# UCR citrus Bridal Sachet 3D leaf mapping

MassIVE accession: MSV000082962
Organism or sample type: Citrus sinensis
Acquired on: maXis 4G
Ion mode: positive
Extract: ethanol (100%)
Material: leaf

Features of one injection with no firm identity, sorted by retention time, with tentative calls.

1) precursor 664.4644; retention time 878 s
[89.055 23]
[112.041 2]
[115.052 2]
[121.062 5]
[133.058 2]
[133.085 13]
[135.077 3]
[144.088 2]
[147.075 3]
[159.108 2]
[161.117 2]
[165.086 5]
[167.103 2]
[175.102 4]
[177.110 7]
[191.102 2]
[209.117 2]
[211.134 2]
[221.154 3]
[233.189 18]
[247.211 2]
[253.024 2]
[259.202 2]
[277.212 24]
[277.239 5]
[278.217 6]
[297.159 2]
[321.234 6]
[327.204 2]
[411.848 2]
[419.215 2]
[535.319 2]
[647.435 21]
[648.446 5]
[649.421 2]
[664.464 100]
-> Best ion formula, uncertain: C34H66NO11+.

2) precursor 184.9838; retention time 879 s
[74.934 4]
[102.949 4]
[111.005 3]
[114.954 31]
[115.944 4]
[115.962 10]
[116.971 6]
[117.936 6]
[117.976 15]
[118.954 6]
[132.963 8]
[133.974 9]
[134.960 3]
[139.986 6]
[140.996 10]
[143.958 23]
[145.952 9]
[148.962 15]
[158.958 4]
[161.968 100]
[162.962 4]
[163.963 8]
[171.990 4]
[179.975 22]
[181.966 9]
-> Likely inorganic or metal-containing ion.

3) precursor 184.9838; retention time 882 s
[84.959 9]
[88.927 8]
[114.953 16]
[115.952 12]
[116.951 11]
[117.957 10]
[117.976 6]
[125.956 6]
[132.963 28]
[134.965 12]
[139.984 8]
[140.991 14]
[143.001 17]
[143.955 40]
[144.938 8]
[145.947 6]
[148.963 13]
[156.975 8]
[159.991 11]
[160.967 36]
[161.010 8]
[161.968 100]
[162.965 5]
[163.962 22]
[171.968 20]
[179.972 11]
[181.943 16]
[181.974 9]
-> Likely inorganic or metal-containing ion. A better scan would help confirm this.

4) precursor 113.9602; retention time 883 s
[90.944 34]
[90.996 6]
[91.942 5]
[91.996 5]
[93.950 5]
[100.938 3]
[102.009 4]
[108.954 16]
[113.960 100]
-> Likely inorganic or metal-containing ion.

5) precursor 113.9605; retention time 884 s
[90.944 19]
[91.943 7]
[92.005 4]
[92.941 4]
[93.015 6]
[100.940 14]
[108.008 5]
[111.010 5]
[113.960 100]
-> Likely inorganic or metal-containing ion. A better scan would help confirm this.

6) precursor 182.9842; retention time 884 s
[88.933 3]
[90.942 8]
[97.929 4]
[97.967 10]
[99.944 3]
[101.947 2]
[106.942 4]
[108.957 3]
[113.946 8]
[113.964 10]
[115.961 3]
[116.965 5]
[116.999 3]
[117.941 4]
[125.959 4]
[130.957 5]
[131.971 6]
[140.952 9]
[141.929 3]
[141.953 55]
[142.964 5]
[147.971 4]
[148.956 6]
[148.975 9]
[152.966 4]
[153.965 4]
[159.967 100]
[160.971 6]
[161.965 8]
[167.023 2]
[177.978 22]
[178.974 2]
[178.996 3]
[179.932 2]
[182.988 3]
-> Likely inorganic or metal-containing ion.

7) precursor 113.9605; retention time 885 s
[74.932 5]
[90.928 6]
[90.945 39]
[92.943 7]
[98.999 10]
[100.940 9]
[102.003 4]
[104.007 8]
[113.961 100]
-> Likely inorganic or metal-containing ion.

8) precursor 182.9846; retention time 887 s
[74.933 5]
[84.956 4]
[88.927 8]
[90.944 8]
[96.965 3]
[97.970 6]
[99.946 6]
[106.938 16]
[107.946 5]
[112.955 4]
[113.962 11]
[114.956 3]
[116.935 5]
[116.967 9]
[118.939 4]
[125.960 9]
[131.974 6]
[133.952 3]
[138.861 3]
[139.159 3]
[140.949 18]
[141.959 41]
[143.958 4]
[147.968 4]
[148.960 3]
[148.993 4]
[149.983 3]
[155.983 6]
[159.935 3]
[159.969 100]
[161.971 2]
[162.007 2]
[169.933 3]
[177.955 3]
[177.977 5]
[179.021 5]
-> Likely inorganic or metal-containing ion.

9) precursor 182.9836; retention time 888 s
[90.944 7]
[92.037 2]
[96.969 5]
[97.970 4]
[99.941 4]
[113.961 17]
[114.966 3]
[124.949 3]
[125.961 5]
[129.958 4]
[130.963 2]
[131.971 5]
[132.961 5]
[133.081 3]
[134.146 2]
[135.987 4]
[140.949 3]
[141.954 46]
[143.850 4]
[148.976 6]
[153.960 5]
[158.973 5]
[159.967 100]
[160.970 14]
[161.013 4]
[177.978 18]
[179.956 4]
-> Likely inorganic or metal-containing ion.

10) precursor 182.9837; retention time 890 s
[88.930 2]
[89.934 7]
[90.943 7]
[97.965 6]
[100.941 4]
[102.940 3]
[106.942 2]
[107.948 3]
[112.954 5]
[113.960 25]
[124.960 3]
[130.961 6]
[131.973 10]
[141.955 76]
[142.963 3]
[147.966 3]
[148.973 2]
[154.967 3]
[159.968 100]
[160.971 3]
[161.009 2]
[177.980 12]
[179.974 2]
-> Likely inorganic or metal-containing ion.

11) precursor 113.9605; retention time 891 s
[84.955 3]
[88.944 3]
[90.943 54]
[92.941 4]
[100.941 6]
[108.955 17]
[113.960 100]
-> Likely inorganic or metal-containing ion.

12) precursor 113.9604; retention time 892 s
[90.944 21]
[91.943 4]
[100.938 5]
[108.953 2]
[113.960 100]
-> Likely inorganic or metal-containing ion. A better scan would help confirm this.

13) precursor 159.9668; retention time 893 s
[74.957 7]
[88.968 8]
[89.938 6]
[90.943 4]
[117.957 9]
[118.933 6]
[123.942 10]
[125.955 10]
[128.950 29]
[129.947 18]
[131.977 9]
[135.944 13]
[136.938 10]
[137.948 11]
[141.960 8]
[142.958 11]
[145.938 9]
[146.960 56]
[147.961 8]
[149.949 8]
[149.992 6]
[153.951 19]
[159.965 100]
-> Likely inorganic or metal-containing ion.

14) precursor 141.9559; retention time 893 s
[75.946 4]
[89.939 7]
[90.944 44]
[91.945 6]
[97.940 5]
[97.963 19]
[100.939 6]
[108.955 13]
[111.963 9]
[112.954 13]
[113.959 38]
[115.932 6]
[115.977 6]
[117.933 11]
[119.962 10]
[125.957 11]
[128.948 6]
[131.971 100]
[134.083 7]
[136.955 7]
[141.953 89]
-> Likely inorganic or metal-containing ion.

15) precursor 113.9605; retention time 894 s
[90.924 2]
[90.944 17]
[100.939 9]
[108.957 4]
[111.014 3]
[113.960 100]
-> Likely inorganic or metal-containing ion. A better scan would help confirm this.

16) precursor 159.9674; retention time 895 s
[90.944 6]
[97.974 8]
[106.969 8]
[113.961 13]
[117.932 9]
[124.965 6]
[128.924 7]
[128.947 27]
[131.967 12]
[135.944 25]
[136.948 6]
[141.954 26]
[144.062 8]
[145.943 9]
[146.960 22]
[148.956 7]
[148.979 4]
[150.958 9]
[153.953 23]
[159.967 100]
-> Likely inorganic or metal-containing ion.
